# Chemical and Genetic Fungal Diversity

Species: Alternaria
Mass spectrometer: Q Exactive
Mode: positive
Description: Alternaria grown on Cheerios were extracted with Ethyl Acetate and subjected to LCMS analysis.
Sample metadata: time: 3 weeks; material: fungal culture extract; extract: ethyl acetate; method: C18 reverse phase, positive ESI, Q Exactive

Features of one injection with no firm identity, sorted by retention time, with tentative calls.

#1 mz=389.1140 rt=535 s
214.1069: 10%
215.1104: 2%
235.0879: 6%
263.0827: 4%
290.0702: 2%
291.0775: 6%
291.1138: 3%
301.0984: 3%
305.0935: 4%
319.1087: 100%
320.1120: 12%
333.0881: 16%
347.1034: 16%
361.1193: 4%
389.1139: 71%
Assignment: Reads as metal adduct ion.

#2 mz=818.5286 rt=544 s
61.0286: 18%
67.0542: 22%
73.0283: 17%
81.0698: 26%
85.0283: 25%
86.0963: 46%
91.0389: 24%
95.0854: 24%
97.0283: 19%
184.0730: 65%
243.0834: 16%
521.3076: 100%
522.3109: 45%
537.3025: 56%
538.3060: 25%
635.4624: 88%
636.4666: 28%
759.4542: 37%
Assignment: Ion formula probably C44H78NNaO9P+.
Peak assignments: m/z 61.0286 C2H5O2+; m/z 67.0542 C5H7+; m/z 73.0283 C3H5O2+; m/z 81.0698 C6H9+; m/z 85.0283 C4H5O2+; m/z 86.0963 C5H12N+; m/z 91.0389 C3H7O3+; m/z 95.0854 C7H11+; m/z 97.0283 C5H5O2+; m/z 243.0834 C9H16NaO6+; m/z 759.4542 C41H69NaO9P+

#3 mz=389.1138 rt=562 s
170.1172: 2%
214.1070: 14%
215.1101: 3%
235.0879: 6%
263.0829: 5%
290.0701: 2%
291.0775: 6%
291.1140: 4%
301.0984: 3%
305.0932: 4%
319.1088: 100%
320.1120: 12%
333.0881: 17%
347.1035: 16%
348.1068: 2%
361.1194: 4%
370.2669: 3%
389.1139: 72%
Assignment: Reads as metal adduct ion.

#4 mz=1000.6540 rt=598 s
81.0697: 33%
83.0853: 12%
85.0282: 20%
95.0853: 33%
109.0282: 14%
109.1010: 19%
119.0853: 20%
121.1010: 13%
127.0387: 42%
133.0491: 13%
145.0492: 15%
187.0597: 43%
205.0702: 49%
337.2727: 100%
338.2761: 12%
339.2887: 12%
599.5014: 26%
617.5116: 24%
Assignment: Fragments with one fitting formula: 145.0492 C6H9O4+, 133.0491 C5H9O4+, 127.0387 C6H7O3+, 121.1010 C9H13+, 119.0853 C9H11+, 109.1010 C8H13+, 109.0282 C6H5O2+, 95.0853 C7H11+, 85.0282 C4H5O2+, 83.0853 C6H11+, 81.0697 C6H9+.

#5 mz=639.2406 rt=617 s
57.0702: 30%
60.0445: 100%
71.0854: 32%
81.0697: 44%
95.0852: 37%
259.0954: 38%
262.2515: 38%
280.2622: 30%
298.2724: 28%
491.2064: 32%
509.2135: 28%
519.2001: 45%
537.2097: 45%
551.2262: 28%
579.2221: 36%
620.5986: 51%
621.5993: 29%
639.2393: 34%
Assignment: Ion formula probably C34H39O12+. This scan alone may not settle the call.
Peak assignments: m/z 57.0702 C4H9+; m/z 71.0854 C5H11+; m/z 81.0697 C6H9+; m/z 95.0852 C7H11+; m/z 259.0954 C15H15O4+; m/z 491.2064 C29H31O7+; m/z 519.2001 C30H31O8+; m/z 537.2097 C30H33O9+; m/z 551.2262 C31H35O9+; m/z 579.2221 C32H35O10+; m/z 639.2393 C34H39O12+ (precursor)

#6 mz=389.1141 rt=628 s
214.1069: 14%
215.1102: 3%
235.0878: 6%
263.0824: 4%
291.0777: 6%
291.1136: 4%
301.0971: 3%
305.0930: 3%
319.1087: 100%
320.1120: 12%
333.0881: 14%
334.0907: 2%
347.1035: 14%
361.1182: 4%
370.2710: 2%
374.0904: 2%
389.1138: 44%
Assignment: Reads as metal adduct ion.

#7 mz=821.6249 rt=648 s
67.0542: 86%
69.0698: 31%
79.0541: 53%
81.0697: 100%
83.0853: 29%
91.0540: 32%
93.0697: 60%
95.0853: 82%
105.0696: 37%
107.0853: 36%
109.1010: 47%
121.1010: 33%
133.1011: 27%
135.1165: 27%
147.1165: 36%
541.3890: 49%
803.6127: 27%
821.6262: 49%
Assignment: Losses from the precursor: H2O to 803.6127. Fragments with one fitting formula: 147.1165 C11H15+, 135.1165 C10H15+, 133.1011 C10H13+, 121.1010 C9H13+, 109.1010 C8H13+, 107.0853 C8H11+, 105.0696 C8H9+, 95.0853 C7H11+, 93.0697 C7H9+, 91.0540 C7H7+, 83.0853 C6H11+, 81.0697 C6H9+, 79.0541 C6H7+, 69.0698 C5H9+, 67.0542 C5H7+. Often a marker: 91.0540 (benzyl or tropylium); isomers are possible.

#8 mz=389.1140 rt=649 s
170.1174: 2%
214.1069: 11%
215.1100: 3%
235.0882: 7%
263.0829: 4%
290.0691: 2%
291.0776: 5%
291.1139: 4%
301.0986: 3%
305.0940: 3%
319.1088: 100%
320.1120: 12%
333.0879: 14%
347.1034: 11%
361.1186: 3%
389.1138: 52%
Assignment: Reads as metal adduct ion.

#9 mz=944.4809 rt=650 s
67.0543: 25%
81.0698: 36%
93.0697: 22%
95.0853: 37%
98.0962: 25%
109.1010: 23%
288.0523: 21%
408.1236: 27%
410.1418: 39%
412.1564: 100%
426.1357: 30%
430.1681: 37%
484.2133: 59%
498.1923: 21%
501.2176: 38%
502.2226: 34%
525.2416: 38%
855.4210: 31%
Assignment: Fragments with one fitting formula: 109.1010 C8H13+, 98.0962 C6H12N+, 95.0853 C7H11+, 93.0697 C7H9+, 81.0698 C6H9+, 67.0543 C5H7+.

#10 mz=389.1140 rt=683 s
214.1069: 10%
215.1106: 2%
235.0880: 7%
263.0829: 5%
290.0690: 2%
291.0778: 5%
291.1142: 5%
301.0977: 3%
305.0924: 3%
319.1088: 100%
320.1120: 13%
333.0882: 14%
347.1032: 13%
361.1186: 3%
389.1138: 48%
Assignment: Reads as metal adduct ion.

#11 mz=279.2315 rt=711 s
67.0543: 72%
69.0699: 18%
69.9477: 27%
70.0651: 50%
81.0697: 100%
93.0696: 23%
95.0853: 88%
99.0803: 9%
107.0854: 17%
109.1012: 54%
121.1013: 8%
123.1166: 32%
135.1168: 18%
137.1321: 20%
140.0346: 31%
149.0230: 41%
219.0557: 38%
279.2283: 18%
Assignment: Fragments with one fitting formula: 137.1321 C10H17+, 135.1168 C10H15+, 123.1166 C9H15+, 121.1013 C9H13+, 109.1012 C8H13+, 107.0854 C8H11+, 99.0803 C6H11O+, 95.0853 C7H11+, 93.0696 C7H9+, 81.0697 C6H9+, 70.0651 C4H8N+, 69.0699 C5H9+, 67.0543 C5H7+. Often a marker: 70.0651 (proline immonium); isomers are possible.

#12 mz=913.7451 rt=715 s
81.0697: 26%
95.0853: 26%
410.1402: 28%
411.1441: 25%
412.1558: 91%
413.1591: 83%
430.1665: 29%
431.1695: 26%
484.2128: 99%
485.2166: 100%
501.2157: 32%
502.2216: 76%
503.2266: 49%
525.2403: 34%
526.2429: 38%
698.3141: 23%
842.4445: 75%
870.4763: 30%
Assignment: Fragments with one fitting formula: 95.0853 C7H11+, 81.0697 C6H9+.

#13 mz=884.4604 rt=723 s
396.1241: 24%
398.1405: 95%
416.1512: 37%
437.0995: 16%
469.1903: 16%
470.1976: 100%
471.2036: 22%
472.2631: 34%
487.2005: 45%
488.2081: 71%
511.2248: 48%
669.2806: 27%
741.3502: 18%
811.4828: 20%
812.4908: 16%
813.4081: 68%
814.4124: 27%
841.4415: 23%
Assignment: Not annotated.

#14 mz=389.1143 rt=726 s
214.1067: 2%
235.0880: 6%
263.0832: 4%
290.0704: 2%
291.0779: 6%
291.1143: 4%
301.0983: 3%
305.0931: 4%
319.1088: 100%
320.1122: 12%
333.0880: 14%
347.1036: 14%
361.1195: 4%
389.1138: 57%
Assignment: Reads as metal adduct ion.

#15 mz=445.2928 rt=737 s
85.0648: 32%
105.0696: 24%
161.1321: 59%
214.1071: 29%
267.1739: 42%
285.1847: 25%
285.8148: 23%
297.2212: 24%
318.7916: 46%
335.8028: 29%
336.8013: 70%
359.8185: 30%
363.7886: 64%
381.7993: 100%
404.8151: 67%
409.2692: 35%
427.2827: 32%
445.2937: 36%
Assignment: Losses from the precursor: H2O to 427.2827. Fragments with one fitting formula: 161.1321 C12H17+, 105.0696 C8H9+, 85.0648 C5H9O+.
